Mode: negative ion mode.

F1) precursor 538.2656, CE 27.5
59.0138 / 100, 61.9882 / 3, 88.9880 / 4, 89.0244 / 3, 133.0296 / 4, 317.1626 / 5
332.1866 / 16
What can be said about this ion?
Ion formula probably C27H40NO10-.
Structure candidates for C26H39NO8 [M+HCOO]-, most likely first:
CNCCOC(=O)C=C1CCC2C(C1C)C(O)C(=O)C1C2(C)CCC(OC(C)=O)C1(C)C(=O)OC: 0.31
CCN1CC2(C)CCC(OC)C34C2C(OC(C)=O)C2(OCOC25CC(OC)C2CC3(O)C5C2O)C14: 0.03
none of these: 0.66
Peak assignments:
59.0138 C2H3O2-
88.9880 C2HO4-
133.0296 C8H5O2-
317.1626 C15H25O7-

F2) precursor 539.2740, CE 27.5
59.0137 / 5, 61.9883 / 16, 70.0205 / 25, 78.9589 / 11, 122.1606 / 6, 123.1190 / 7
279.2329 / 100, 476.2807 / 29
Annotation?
Small ions: 59.0137 C2H3O2-. Candidate ion formulas, none certain: C23H44N2O10P- (71% of fragment height).

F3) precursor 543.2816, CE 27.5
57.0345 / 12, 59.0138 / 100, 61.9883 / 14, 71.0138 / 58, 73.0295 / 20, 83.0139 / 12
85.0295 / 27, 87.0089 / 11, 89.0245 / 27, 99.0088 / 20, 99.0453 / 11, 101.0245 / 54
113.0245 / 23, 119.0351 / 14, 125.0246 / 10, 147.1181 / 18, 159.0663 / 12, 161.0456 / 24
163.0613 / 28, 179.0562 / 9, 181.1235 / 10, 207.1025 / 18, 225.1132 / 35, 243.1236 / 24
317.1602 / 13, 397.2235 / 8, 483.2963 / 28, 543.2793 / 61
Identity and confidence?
Small ions: 147.1181 C11H15-, 125.0246 C6H5O3-, 119.0351 C4H7O4-, 113.0245 C5H5O3-, 101.0245 C4H5O3-, 99.0453 C5H7O2-, 99.0088 C4H3O3-, 89.0245 C3H5O3-, 87.0089 C3H3O3-, 85.0295 C4H5O2-, 83.0139 C4H3O2-, 73.0295 C3H5O2-, 71.0138 C3H3O2-, 59.0138 C2H3O2-, 57.0345 C3H5O-. Commonly read as 113.0245 (hexuronic acid or hexose fragment), 89.0245 (lactate), though other structures fit.

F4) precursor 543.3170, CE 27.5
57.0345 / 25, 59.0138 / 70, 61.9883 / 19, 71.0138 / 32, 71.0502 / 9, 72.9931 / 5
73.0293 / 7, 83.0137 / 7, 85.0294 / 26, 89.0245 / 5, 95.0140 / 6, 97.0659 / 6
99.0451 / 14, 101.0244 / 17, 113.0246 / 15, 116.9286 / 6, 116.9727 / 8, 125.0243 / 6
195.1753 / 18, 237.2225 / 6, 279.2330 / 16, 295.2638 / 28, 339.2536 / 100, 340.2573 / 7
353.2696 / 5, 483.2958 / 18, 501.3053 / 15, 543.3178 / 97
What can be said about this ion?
Ion formula probably C28H47O10-.
Peak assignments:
57.0345 C3H5O-
59.0138 C2H3O2-
71.0138 C3H3O2-
71.0502 C4H7O-
72.9931 C2HO3-
73.0293 C3H5O2-
83.0137 C4H3O2-
85.0294 C4H5O2-
89.0245 C3H5O3-
95.0140 C5H3O2-
97.0659 C6H9O-
99.0451 C5H7O2-
101.0244 C4H5O3-
113.0246 C5H5O3-
125.0243 C6H5O3-
195.1753 C13H23O-
237.2225 C16H29O-
279.2330 C18H31O2-
543.3178 C28H47O10- precursor

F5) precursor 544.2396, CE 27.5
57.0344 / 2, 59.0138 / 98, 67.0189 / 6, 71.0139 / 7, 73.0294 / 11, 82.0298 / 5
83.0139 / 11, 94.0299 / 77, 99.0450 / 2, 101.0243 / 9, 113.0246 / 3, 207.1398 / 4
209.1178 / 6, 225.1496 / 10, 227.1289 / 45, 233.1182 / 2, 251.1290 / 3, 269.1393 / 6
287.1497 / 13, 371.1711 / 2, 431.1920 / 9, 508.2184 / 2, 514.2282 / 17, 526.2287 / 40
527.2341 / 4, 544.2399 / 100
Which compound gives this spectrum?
Small ions: 101.0243 C4H5O3-, 94.0299 C5H4NO-, 83.0139 C4H3O2-, 73.0294 C3H5O2-, 71.0139 C3H3O2-, 67.0189 C4H3O-, 59.0138 C2H3O2-.

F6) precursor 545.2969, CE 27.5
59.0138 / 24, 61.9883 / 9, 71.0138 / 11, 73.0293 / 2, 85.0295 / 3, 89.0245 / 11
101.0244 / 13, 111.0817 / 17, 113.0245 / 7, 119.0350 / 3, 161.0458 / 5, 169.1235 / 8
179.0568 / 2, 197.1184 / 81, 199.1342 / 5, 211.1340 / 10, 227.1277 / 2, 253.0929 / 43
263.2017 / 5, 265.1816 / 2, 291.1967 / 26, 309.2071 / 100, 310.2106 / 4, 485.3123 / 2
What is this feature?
Ion formula C27H45O11-; adduct and structure open.
Peak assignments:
59.0138 C2H3O2-
71.0138 C3H3O2-
89.0245 C3H5O3-
101.0244 C4H5O3-
111.0817 C7H11O-
113.0245 C5H5O3-
161.0458 C6H9O5-
169.1235 C10H17O2-
197.1184 C11H17O3-
199.1342 C11H19O3-
211.1340 C12H19O3-
253.0929 C9H17O8-
263.2017 C17H27O2-
291.1967 C18H27O3-

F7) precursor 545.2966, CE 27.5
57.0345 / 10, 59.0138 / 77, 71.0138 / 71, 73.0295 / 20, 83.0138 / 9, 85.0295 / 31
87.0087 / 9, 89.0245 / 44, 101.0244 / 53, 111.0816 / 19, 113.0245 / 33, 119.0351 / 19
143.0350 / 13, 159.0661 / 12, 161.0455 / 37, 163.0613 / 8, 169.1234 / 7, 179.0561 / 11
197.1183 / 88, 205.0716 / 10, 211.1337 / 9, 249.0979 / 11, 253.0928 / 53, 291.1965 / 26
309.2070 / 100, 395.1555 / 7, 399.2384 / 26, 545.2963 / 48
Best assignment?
Ion formula C27H45O11-; adduct and structure open.
Peak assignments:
57.0345 C3H5O-
59.0138 C2H3O2-
71.0138 C3H3O2-
73.0295 C3H5O2-
83.0138 C4H3O2-
85.0295 C4H5O2-
87.0087 C3H3O3-
89.0245 C3H5O3-
101.0244 C4H5O3-
111.0816 C7H11O-
113.0245 C5H5O3-
119.0351 C4H7O4-
143.0350 C6H7O4-
159.0661 C7H11O4-
161.0455 C6H9O5-
163.0613 C6H11O5-
169.1234 C10H17O2-
179.0561 C6H11O6-
197.1183 C11H17O3-
205.0716 C8H13O6-
211.1337 C12H19O3-
249.0979 C10H17O7-
253.0928 C9H17O8-
545.2963 C27H45O11- precursor

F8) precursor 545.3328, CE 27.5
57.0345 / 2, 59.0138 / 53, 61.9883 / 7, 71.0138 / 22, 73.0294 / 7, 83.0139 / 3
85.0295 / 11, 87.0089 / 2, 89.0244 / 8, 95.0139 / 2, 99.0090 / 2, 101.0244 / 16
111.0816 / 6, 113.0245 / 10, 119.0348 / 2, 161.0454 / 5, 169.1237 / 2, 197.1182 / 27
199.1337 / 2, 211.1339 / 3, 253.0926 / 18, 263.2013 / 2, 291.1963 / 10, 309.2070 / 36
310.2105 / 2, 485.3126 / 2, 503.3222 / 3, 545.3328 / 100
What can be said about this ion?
Small ions: 113.0245 C5H5O3-, 111.0816 C7H11O-, 101.0244 C4H5O3-, 89.0244 C3H5O3-, 85.0295 C4H5O2-, 83.0139 C4H3O2-, 73.0294 C3H5O2-, 71.0138 C3H3O2-, 59.0138 C2H3O2-. Commonly read as 113.0245 (hexuronic acid or hexose fragment), 89.0244 (lactate), though other structures fit.

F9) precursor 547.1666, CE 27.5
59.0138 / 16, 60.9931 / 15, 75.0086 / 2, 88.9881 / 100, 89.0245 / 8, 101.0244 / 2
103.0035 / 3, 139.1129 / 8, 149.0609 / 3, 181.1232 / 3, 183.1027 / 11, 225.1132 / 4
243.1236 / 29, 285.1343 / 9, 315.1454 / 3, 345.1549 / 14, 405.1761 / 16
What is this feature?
Ion formula probably C23H31O15-.
Peak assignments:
59.0138 C2H3O2-
60.9931 CHO3-
88.9881 C2HO4-
89.0245 C3H5O3-
139.1129 C9H15O-
183.1027 C10H15O3-
225.1132 C12H17O4-
285.1343 C14H21O6-

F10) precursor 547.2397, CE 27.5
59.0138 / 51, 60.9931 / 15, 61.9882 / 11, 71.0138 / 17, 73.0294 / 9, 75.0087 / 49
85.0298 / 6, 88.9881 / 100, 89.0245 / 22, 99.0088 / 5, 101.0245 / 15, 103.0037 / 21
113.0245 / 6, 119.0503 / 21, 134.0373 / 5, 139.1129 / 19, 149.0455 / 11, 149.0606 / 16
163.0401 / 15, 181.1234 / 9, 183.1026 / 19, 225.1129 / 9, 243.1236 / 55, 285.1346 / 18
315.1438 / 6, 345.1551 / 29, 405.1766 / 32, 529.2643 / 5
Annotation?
Ion formula probably C25H39O13-.
Peak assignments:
59.0138 C2H3O2-
60.9931 CHO3-
71.0138 C3H3O2-
73.0294 C3H5O2-
75.0087 C2H3O3-
85.0298 C4H5O2-
88.9881 C2HO4-
89.0245 C3H5O3-
99.0088 C4H3O3-
101.0245 C4H5O3-
103.0037 C3H3O4-
113.0245 C5H5O3-
119.0503 C8H7O-
139.1129 C9H15O-
149.0455 C5H9O5-
149.0606 C9H9O2-
163.0401 C9H7O3-
181.1234 C11H17O2-
183.1026 C10H15O3-
285.1346 C14H21O6-
405.1766 C18H29O10- (C7H10O3 lost)

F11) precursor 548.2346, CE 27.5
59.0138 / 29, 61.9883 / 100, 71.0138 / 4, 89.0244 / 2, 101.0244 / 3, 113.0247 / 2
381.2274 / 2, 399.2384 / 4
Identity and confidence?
Ion formula probably C24H38NO13-.
Peak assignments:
59.0138 C2H3O2-
71.0138 C3H3O2-

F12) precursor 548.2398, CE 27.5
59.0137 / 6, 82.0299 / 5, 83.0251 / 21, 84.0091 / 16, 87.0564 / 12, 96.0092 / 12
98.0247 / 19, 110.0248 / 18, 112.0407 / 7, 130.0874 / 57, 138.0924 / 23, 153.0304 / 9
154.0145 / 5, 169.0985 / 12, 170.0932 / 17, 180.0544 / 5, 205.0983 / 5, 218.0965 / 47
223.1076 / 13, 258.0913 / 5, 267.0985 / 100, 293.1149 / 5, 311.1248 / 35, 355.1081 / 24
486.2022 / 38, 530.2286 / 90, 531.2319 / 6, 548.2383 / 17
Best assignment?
Small ions: 169.0985 C8H13N2O2-, 138.0924 C8H12NO-, 130.0874 C6H12NO2-, 112.0407 C5H6NO2-, 110.0248 C5H4NO2-, 98.0247 C4H4NO2-, 96.0092 C4H2NO2-, 87.0564 C3H7N2O-, 84.0091 C3H2NO2-, 83.0251 C3H3N2O-, 59.0137 C2H3O2-.

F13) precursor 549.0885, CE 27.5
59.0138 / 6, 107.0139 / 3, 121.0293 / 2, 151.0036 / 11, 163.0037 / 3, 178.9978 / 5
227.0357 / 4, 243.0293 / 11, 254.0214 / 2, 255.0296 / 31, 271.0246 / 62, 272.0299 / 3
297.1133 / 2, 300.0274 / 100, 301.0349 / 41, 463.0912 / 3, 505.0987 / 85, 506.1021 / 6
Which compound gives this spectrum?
Likely formula C24H22O15 ([M-H]-, ion C24H21O15-).

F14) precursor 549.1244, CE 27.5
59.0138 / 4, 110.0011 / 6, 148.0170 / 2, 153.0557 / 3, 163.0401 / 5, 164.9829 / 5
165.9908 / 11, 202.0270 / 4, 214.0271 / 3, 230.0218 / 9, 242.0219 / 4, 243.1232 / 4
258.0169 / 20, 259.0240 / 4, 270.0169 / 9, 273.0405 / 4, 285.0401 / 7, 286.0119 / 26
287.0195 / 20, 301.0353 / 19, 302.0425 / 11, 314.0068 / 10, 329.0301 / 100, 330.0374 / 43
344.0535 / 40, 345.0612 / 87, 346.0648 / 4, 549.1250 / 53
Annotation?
Likely formula C25H26O14 ([M-H]-, ion C25H25O14-).

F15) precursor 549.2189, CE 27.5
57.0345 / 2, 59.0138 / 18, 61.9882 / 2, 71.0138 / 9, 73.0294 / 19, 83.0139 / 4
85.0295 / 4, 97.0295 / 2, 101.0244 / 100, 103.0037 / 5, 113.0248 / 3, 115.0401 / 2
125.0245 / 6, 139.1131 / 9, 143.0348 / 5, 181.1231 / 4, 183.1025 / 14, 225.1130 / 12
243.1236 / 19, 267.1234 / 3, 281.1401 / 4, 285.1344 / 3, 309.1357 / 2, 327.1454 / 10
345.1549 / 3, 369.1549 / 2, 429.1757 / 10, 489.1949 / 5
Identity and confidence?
Ion formula probably C24H37O14-.
Peak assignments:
59.0138 C2H3O2-
71.0138 C3H3O2-
73.0294 C3H5O2-
101.0244 C4H5O3-
103.0037 C3H3O4-
125.0245 C6H5O3-
139.1131 C9H15O-
143.0348 C6H7O4-
181.1231 C11H17O2-
183.1025 C10H15O3-
225.1130 C12H17O4-
281.1401 C15H21O5-
327.1454 C16H23O7-

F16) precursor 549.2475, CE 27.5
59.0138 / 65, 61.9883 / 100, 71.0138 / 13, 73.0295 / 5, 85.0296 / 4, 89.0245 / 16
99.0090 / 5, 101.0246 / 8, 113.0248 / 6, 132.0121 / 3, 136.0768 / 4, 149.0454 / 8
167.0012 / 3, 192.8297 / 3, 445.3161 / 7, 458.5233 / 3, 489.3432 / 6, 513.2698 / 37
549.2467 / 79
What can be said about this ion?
Small ions: 113.0248 C5H5O3-, 101.0246 C4H5O3-, 99.0090 C4H3O3-, 89.0245 C3H5O3-, 73.0295 C3H5O2-, 71.0138 C3H3O2-, 59.0138 C2H3O2-. Commonly read as 89.0245 (lactate), though other structures fit.

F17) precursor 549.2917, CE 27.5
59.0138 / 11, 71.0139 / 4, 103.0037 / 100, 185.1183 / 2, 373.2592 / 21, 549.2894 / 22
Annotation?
Ion formula probably C26H45O12-.
Peak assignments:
59.0138 C2H3O2-
71.0139 C3H3O2-
103.0037 C3H3O4-
549.2894 C26H45O12- precursor

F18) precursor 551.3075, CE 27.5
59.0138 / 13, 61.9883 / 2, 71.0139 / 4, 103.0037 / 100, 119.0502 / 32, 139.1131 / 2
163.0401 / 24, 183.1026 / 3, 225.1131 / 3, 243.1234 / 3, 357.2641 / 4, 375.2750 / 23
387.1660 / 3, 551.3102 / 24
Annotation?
Ion formula probably C26H47O12-.
Peak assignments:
59.0138 C2H3O2-
71.0139 C3H3O2-
103.0037 C3H3O4-
119.0502 C8H7O-
163.0401 C9H7O3-
551.3102 C26H47O12- precursor

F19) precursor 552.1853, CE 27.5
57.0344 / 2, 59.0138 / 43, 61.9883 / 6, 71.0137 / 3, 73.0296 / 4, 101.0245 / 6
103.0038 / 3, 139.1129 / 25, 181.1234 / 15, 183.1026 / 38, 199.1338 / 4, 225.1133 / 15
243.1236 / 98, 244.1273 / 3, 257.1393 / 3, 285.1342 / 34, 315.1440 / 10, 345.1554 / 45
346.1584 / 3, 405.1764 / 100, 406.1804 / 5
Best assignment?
Small ions: 139.1129 C9H15O-, 101.0245 C4H5O3-, 59.0138 C2H3O2-.

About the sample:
Source given for the study: Sedum alfredii
Mass spectrometer: Q Exactive
Project: Reference metabolome of Sedum alfredii, several tissues, redundant spectra removed
